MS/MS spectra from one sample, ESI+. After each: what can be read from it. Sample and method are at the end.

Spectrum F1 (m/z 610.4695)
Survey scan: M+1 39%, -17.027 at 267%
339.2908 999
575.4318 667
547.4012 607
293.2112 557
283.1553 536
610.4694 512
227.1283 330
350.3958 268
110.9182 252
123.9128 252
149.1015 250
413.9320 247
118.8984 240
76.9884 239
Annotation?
Ion formula probably C32H66NO9+. The selected precursor is its M+2 isotope peak. RT = 180 s CE 35.

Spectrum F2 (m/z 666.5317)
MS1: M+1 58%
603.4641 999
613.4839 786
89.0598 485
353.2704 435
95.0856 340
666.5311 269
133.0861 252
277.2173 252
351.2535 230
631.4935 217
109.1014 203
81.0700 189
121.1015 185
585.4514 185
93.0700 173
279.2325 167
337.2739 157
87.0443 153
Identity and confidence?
Ion formula probably C39H72NO7+. RT = 180 s CE 35.
Annotated peaks: 81.0700: C6H9+ | 87.0443: C4H7O2+ | 93.0700: C7H9+ | 95.0856: C7H11+ | 109.1014: C8H13+ | 277.2173: C18H29O2+ | 279.2325: C18H31O2+ | 337.2739: C21H37O3+ | 351.2535: C21H35O4+ | 353.2704: C21H37O4+ | 585.4514: C37H61O5+ (C2H11NO2 lost) | 603.4641: C37H63O6+ (C2H9NO lost) | 613.4839: C39H65O5+ (2 H2O + NH3 lost) | 631.4935: C39H67O6+ (H2O + NH3 lost) | 666.5311: C39H72NO7+ precursor

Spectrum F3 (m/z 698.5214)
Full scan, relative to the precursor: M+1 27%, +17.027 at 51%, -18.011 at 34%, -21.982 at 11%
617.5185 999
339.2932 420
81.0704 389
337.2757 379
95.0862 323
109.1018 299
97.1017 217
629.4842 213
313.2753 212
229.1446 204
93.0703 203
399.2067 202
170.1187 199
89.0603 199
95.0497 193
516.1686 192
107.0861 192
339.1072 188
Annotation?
Ion formula probably C36H74NO11+. The selected precursor is its M+2 isotope peak. RT = 181 s CE 35.

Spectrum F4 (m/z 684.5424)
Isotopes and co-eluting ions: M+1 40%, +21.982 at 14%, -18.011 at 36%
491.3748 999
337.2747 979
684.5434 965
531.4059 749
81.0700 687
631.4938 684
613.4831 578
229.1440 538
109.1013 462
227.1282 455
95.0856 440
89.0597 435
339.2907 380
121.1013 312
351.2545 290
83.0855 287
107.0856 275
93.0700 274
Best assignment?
Ion formula probably C39H74NO8+. A better scan would help confirm this. Estimated probability 0.76. RT = 181 s CE 35.
Annotated peaks: 81.0700: C6H9+ | 83.0855: C6H11+ | 93.0700: C7H9+ | 95.0856: C7H11+ | 107.0856: C8H11+ | 109.1013: C8H13+ | 227.1282: C12H19O4+ | 229.1440: C12H21O4+ | 337.2747: C21H37O3+ | 339.2907: C21H39O3+ | 351.2545: C21H35O4+ | 613.4831: C39H65O5+ (H9NO3 lost) | 631.4938: C39H67O6+ (2 H2O + NH3 lost) | 684.5434: C39H74NO8+ precursor

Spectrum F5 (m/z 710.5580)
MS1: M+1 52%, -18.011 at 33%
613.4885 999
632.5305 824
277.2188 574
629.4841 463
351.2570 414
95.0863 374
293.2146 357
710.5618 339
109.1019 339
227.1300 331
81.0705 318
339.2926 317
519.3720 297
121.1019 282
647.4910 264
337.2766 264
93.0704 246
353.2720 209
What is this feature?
Ion formula probably C41H76NO8+. A better scan would help confirm this. Estimated probability 0.69. RT = 182 s CE 35.
Annotated peaks: 81.0705: C6H9+ | 93.0704: C7H9+ | 95.0863: C7H11+ | 109.1019: C8H13+ | 227.1300: C15H17NO+• | 293.2146: C21H27N+• | 337.2766: C24H35N+• | 339.2926: C24H37N+• | 351.2570: C24H33NO+• | 353.2720: C24H35NO+• | 647.4910: C39H67O7+ (C2H9NO lost) | 710.5618: C41H76NO8+ precursor

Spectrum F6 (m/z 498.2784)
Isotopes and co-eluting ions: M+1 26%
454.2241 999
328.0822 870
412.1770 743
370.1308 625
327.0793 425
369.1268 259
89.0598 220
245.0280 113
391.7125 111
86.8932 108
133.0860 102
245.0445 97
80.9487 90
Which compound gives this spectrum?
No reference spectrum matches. Formula: undetermined. By mass alone: 133.0860 C6H13O3+, 89.0598 C4H9O2+. Commonly read as 89.0598 (polyethylene glycol unit), though other structures fit. RT = 182 s CE 35.

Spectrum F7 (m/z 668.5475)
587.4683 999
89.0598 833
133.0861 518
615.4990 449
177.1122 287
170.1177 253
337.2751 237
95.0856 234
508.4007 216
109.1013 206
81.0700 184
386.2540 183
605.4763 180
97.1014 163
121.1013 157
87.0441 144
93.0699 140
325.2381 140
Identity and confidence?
Ion formula probably C39H74NO7+. Estimated probability 0.89. The spectrum may be mixed. RT = 182 s CE 35.
Annotated peaks: 81.0700: C6H9+ | 87.0441: C4H7O2+ | 93.0699: C7H9+ | 95.0856: C7H11+ | 97.1014: C7H13+ | 109.1013: C8H13+ | 170.1177: C9H16NO2+ | 325.2381: C19H33O4+ | 337.2751: C21H37O3+ | 386.2540: C20H36NO6+ | 508.4007: C30H54NO5+ | 587.4683: C37H63O5+ (C2H11NO2 lost) | 605.4763: C37H65O6+ (C2H9NO lost) | 615.4990: C39H67O5+ (2 H2O + NH3 lost)

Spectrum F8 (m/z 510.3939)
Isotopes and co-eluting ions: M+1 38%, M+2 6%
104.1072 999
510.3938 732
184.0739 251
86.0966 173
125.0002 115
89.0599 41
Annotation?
Probably LPC O-18:0, C26H56NO6P, as [M+H]+. Estimated probability 0.76. RT = 182 s CE 35.
Annotated peaks: 86.0966: C5H12N+ | 104.1072: C5H14NO+ | 125.0002: C2H6O4P+ | 184.0739: C5H15NO4P+ | 510.3938: C26H57NO6P+ precursor

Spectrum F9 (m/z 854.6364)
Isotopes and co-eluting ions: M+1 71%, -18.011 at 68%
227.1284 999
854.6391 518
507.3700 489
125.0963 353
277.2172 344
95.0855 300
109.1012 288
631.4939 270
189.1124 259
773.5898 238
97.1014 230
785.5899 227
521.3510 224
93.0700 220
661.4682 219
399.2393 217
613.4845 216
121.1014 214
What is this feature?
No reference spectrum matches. Formula: undetermined. By mass alone: 125.0963 C8H13O+, 109.1012 C8H13+, 97.1014 C7H13+, 95.0855 C7H11+, 93.0700 C7H9+. RT = 183 s CE 35.

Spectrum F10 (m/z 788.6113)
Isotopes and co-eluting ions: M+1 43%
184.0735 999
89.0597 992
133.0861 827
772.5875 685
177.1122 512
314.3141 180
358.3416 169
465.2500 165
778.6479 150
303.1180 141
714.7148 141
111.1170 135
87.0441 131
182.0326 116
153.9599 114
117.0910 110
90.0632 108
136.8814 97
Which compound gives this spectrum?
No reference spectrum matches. Formula: undetermined. By mass alone: 133.0861 C6H13O3+, 117.0910 C6H13O2+, 111.1170 C8H15+, 89.0597 C4H9O2+, 87.0441 C4H7O2+. Commonly read as 133.0861 (polyethylene glycol unit), 89.0597 (polyethylene glycol unit), though other structures fit. RT = 183 s CE 35.

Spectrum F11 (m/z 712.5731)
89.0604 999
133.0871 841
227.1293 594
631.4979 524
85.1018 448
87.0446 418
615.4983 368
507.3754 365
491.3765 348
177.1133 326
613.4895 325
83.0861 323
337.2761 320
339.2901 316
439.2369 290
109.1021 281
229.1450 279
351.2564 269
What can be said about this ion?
Ion formula probably C41H78NO8+. A better scan would help confirm this. Estimated probability 0.74. The spectrum may be mixed. RT = 183 s CE 35.
Annotated peaks: 83.0861: C6H11+ | 85.1018: C6H13+ | 87.0446: C4H7O2+ | 109.1021: C8H13+ | 337.2761: C24H35N+• | 339.2901: C21H39O3+ | 351.2564: C24H33NO+• | 615.4983: C39H67O5+ (C2H11NO3 lost)

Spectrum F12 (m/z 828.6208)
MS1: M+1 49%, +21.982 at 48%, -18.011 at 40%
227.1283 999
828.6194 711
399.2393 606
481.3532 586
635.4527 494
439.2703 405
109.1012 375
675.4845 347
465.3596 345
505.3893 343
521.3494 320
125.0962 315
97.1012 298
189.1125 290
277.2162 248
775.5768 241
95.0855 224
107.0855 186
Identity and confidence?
Ion formula probably C46H86NO11+. RT = 183 s CE 35.
Annotated peaks: 95.0855: C7H11+ | 97.1012: C7H13+ | 107.0855: C8H11+ | 109.1012: C8H13+ | 125.0962: C8H13O+ | 189.1125: C9H17O4+ | 227.1283: C12H19O4+ | 277.2162: C18H29O2+ | 399.2393: C21H35O7+ | 439.2703: C24H39O7+ | 465.3596: C28H49O5+ | 481.3532: C28H49O6+ | 505.3893: C31H53O5+ | 828.6194: C46H86NO11+ precursor

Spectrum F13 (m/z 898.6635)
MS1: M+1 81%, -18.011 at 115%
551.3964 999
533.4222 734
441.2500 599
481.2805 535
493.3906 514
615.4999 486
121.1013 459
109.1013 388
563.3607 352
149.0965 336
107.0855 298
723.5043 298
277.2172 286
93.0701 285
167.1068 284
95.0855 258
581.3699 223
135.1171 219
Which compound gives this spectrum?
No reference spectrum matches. Formula: undetermined. By mass alone: 149.0965 C10H13O+, 109.1013 C8H13+, 107.0855 C8H11+, 95.0855 C7H11+, 93.0701 C7H9+. RT = 184 s CE 35.

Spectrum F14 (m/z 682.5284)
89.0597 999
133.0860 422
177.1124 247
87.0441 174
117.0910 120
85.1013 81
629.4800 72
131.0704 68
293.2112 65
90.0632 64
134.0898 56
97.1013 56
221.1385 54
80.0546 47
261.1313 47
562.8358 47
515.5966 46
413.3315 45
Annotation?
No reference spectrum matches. Ranked ion formulas (unconfirmed): C39H72NO8+ 0.34. By mass alone: 133.0860 C6H13O3+, 131.0704 C6H11O3+, 117.0910 C6H13O2+, 97.1013 C7H13+, 89.0597 C4H9O2+, 87.0441 C4H7O2+, 85.1013 C6H13+. Commonly read as 133.0860 (polyethylene glycol unit), 89.0597 (polyethylene glycol unit), though other structures fit. The spectrum may be mixed. RT = 184 s CE 35.

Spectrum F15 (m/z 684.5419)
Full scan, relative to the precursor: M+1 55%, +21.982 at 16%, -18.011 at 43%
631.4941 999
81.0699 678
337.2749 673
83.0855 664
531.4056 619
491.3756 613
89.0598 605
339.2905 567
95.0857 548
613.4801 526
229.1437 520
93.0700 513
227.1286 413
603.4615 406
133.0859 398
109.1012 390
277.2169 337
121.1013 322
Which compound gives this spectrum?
Ion formula probably C39H74NO8+. A better scan would help confirm this. Estimated probability 0.76. RT = 185 s CE 35.
Annotated peaks: 81.0699: C6H9+ | 83.0855: C6H11+ | 93.0700: C7H9+ | 95.0857: C7H11+ | 109.1012: C8H13+ | 227.1286: C12H19O4+ | 229.1437: C12H21O4+ | 277.2169: C18H29O2+ | 337.2749: C21H37O3+ | 339.2905: C21H39O3+ | 603.4615: C37H63O6+ (C2H11NO2 lost) | 631.4941: C39H67O6+ (2 H2O + NH3 lost)

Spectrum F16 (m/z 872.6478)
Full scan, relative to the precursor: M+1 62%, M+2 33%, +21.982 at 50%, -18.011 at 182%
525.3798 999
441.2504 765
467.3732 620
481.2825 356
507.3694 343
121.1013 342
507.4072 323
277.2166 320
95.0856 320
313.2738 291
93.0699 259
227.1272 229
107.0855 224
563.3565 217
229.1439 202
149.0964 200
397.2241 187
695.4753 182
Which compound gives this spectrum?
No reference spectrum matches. Formula: undetermined. By mass alone: 149.0964 C10H13O+, 107.0855 C8H11+, 95.0856 C7H11+, 93.0699 C7H9+. RT = 185 s CE 35.

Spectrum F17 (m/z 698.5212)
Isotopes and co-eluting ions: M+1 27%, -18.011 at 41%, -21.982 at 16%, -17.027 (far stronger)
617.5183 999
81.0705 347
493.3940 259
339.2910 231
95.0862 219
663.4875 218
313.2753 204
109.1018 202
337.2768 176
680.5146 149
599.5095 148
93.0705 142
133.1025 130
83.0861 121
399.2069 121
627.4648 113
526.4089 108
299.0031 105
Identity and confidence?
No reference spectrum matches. Formula: undetermined. By mass alone: 109.1018 C8H13+, 95.0862 C7H11+, 93.0705 C7H9+, 83.0861 C6H11+, 81.0705 C6H9+. RT = 185 s CE 35.

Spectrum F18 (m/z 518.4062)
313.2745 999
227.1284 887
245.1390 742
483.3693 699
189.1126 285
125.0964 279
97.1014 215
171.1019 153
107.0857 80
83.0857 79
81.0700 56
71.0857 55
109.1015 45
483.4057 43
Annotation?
Ion formula probably C28H56NO7+. The spectrum may be mixed. RT = 185 s CE 35.
Annotated peaks: 71.0857: C5H11+ | 81.0700: C6H9+ | 83.0857: C6H11+ | 97.1014: C7H13+ | 107.0857: C8H11+ | 109.1015: C8H13+ | 125.0964: C8H13O+ | 171.1019: C9H15O3+ | 189.1126: C9H17O4+ | 227.1284: C12H19O4+ | 245.1390: C12H21O5+ | 313.2745: C19H37O3+ | 483.3693: C28H51O6+ (H2O + NH3 lost)

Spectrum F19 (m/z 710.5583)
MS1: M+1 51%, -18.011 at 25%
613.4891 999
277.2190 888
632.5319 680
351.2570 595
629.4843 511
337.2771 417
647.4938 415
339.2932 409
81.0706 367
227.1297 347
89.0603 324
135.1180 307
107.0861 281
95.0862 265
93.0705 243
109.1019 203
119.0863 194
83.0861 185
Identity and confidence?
Ion formula probably C41H76NO8+. A better scan would help confirm this. Estimated probability 0.69. RT = 186 s CE 35.
Annotated peaks: 81.0706: C6H9+ | 83.0861: C6H11+ | 93.0705: C7H9+ | 95.0862: C7H11+ | 107.0861: C8H11+ | 109.1019: C8H13+ | 119.0863: C9H11+ | 227.1297: C15H17NO+• | 337.2771: C24H35N+• | 339.2932: C24H37N+• | 351.2570: C24H33NO+•

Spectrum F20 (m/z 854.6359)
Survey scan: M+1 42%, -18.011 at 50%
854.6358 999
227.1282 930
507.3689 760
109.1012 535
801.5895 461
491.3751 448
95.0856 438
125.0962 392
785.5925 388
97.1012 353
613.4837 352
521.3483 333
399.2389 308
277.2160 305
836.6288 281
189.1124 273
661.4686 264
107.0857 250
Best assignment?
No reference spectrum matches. Formula: undetermined. By mass alone: 125.0962 C8H13O+, 109.1012 C8H13+, 107.0857 C8H11+, 97.1012 C7H13+, 95.0856 C7H11+. RT = 186 s CE 35.

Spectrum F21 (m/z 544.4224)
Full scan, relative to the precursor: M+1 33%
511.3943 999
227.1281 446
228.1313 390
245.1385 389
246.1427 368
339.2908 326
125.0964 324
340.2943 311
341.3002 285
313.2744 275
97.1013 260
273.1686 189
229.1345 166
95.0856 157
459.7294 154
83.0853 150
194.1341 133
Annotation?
Ion formula C30H58NO7+; adduct and structure open. A better scan would help confirm this. RT = 188 s CE 35.

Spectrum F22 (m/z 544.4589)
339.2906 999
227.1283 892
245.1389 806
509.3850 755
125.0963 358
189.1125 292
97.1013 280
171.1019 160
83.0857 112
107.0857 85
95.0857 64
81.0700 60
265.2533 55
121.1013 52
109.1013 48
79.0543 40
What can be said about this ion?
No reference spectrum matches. Ranked ion formulas (unconfirmed): C31H62NO6+ 0.87. Top candidate: [M+NH4]+ of C31H58O6. If C31H62NO6+: fragments: 339.2906 C21H39O3+, 265.2533 C18H33O+, 245.1389 C12H21O5+, 227.1283 C12H19O4+, 189.1125 C9H17O4+, 171.1019 C9H15O3+, 125.0963 C8H13O+, 109.1013 C8H13+, 107.0857 C8H11+, 97.1013 C7H13+, 95.0857 C7H11+, 83.0857 C6H11+, 81.0700 C6H9+, 79.0543 C6H7+. The spectrum may be mixed. RT = 188 s CE 35.

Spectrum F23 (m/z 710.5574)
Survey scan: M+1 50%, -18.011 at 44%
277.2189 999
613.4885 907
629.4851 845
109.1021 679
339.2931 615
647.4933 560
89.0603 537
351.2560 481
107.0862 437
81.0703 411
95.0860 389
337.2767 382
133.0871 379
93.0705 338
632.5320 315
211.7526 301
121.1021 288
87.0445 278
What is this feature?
Ion formula probably C41H76NO8+. A better scan would help confirm this. Estimated probability 0.69. RT = 189 s CE 35.
Annotated peaks: 81.0703: C6H9+ | 87.0445: C4H7O2+ | 93.0705: C7H9+ | 95.0860: C7H11+ | 107.0862: C8H11+ | 109.1021: C8H13+ | 337.2767: C24H35N+• | 339.2931: C24H37N+• | 351.2560: C24H33NO+•

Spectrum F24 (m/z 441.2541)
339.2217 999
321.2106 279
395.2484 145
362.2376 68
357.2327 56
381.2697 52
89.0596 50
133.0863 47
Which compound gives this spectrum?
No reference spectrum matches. Ranked ion formulas (unconfirmed): C21H37N4O4S+ 0.45. Neutral losses: CH2O2 to 395.2484. RT = 189 s CE 35.

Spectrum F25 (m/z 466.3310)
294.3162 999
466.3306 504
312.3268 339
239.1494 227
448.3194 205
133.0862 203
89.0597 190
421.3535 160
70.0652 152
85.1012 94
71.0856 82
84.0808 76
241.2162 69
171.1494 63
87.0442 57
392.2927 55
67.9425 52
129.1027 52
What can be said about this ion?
Probably LPE O-18:1, C23H48NO6P, as [M+H]+. Estimated probability 0.87. The spectrum may be mixed. RT = 189 s CE 35.
Annotated peaks: 70.0652: C4H8N+ | 71.0856: C5H11+ | 84.0808: C5H10N+ | 85.1012: C6H13+ | 87.0442: C4H7O2+ | 241.2162: C15H29O2+ | 294.3162: C20H40N+ | 312.3268: C20H42NO+ | 392.2927: C20H43NO4P+ (C3H6O2 lost) | 448.3194: C23H47NO5P+ (H2O lost) | 466.3306: C23H49NO6P+ precursor

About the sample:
Organism: Homo sapiens
MS platform: Obitrap ID-X Tribrid
Sample: material: tibial bone; decomposition stage: Fresh; time: 2-10 days (fresh, pre-placement); method: reversed-phase C18, positive ESI, lipidomics; clinical group: deceased body donor
Data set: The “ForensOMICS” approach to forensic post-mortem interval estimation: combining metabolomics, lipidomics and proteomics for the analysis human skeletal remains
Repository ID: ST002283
